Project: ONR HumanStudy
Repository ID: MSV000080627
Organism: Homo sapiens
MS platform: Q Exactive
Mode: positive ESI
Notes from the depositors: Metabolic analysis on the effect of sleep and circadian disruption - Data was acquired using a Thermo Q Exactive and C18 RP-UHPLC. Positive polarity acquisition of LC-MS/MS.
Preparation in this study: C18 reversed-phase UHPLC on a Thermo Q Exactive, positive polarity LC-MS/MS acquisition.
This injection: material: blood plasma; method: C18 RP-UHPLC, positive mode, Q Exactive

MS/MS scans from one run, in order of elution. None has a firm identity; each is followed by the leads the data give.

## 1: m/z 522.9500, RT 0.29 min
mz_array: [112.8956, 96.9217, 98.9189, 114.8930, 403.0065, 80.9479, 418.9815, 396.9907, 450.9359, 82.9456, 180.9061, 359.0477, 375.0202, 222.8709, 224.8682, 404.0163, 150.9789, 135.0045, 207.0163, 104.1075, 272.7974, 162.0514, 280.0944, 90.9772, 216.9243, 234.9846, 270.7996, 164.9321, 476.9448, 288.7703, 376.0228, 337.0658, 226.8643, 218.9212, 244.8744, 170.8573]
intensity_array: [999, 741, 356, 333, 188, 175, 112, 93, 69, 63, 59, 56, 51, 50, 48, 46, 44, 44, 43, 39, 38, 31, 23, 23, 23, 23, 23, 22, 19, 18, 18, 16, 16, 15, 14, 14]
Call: Likely inorganic or metal-containing ion. Confidence 0.80.

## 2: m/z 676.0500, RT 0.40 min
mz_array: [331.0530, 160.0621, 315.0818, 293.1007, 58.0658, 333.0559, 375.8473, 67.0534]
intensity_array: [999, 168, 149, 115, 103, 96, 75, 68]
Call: By mass alone: 67.0534 C5H7+, 58.0658 C3H8N+.

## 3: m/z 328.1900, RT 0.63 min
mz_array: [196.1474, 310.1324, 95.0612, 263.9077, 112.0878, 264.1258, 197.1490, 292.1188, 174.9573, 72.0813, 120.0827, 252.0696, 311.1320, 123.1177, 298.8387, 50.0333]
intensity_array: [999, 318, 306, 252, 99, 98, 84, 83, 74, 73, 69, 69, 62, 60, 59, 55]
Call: Mass differences fit C5H8O4 to 196.1474. By mass alone: 95.0612 C5H7N2+, 72.0813 C4H10N+.
